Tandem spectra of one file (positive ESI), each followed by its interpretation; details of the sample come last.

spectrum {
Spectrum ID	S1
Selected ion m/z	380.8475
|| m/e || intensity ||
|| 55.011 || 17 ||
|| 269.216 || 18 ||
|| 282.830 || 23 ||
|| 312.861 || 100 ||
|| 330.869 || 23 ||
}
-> Likely inorganic or metal-containing ion. (p = 0.65) The spectrum may be mixed. Elutes at 1417 s. Collision energy 23.

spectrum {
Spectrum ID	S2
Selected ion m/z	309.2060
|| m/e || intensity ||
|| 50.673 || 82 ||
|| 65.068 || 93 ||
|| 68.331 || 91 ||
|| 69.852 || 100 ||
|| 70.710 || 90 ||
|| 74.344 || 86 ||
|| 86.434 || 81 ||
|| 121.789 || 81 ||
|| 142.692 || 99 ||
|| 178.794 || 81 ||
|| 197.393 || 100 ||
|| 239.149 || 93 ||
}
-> Ion formula probably C18H29O4+. Much of the strong signal is not assigned to this ion. Elutes at 1453 s. Collision energy 23.

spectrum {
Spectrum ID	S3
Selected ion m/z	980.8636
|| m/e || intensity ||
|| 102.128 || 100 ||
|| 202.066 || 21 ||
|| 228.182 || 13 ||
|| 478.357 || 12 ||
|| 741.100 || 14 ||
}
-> Ion formula probably C63H114NO6+. (p = 0.87). Elutes at 1305 s. Collision energy 23.
Assigned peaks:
202.066 = C15H8N+

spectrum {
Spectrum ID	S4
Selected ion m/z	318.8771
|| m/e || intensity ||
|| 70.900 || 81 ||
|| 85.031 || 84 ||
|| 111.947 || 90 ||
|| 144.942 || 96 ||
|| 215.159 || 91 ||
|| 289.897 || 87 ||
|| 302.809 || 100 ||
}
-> Likely inorganic or metal-containing ion. (p = 0.65). Elutes at 1452 s. Collision energy 23.

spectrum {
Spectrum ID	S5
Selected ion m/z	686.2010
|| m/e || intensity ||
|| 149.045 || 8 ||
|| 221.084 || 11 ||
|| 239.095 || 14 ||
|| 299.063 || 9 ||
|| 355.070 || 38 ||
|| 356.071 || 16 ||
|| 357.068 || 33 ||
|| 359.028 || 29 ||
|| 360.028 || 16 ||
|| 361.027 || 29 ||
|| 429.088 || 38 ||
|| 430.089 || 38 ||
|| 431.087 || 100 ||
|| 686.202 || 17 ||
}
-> No confident formula. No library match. Elutes at 1082 s. Collision energy 23.

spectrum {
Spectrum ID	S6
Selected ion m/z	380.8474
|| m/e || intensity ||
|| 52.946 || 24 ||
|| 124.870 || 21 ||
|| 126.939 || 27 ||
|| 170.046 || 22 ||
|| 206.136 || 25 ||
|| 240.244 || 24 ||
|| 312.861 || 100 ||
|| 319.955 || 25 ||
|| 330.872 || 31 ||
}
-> Likely inorganic or metal-containing ion. (p = 0.65) The spectrum may be mixed. Elutes at 1532 s. Collision energy 23.

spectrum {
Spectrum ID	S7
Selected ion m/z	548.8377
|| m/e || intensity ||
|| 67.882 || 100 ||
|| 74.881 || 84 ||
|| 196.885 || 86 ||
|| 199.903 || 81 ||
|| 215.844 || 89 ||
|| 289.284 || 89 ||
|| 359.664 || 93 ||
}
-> Likely inorganic or metal-containing ion. (p = 0.65). Elutes at 1400 s. Collision energy 23.

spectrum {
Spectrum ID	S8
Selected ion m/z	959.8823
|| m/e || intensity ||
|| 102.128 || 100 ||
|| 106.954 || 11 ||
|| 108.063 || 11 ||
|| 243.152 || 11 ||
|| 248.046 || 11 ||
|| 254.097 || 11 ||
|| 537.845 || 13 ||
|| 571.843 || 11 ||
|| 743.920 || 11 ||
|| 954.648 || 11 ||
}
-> Ion formula probably C61H116NO6+. The selected precursor is its M+1 isotope peak. Elutes at 1298 s. Collision energy 23.

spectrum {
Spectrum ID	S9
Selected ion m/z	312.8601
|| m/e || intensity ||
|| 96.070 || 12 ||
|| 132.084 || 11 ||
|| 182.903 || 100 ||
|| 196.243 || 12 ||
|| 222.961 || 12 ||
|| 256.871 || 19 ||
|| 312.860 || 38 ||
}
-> Likely inorganic or metal-containing ion. (p = 0.65). Elutes at 1444 s. Collision energy 23.

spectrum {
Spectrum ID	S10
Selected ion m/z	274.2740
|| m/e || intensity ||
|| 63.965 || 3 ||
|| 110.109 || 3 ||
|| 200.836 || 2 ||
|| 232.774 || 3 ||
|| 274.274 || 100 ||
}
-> Ion formula probably C16H36NO2+. Elutes at 1122 s. Collision energy 23.

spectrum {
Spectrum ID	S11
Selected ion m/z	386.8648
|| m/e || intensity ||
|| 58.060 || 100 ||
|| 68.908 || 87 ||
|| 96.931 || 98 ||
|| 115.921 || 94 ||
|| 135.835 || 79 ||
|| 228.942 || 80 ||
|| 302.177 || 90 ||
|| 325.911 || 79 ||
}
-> Likely inorganic or metal-containing ion. (p = 0.65). Elutes at 1485 s. Collision energy 23.

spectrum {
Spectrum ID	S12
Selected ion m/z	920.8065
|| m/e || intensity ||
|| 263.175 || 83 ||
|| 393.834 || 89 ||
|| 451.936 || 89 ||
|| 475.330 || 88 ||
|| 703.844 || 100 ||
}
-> Ion formula probably C60H106NO5+. Much of the strong signal is not assigned to this ion. The spectrum may be mixed. Elutes at 1390 s. Collision energy 23.

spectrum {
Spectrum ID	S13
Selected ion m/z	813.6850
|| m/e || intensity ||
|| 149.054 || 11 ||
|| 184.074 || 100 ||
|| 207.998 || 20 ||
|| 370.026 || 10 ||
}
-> Likely formula C47H93N2O6P ([M+H]+, ion C47H94N2O6P+). Class: Sphingolipids. (p = 0.82). Elutes at 1344 s. Collision energy 23.
Assigned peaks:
184.074 = C5H15NO4P+

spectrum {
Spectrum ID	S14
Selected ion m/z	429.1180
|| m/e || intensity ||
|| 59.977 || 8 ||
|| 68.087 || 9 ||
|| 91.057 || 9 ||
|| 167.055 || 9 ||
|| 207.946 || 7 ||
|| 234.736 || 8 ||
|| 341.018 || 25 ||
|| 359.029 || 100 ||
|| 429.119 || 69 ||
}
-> Likely siloxane background ion. (p = 0.95). Elutes at 1344 s. Collision energy 23.

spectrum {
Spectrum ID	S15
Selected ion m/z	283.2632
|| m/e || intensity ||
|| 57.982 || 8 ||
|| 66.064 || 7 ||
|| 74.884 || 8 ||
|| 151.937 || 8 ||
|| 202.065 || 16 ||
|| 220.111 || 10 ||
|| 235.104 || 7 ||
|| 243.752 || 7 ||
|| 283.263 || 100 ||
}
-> Ion formula probably C18H35O2+. May be an in-source fragment. Elutes at 1627 s. Collision energy 23.

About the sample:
Source: Homo sapiens
Acquired on: Thermo Orbitrap Exploris 240
Study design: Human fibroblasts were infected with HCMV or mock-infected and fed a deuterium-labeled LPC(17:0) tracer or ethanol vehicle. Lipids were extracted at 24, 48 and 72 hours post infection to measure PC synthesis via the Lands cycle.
Preparation in this study: Cells washed with PBS, scraped in cold 50% methanol, lipids extracted twice with chloroform, dried, resuspended in methanol:chloroform:isopropanol 1:1:1; reverse-phase C18 UHPLC, Orbitrap Exploris 240, positive mode, full scan with dd-MS2.
Time: 24 hours post infection
Strain: HFF-hTERT fibroblasts
Material: cultured fibroblast cells
Treatment: HCMV infection (TB40/E-GFP)
Study: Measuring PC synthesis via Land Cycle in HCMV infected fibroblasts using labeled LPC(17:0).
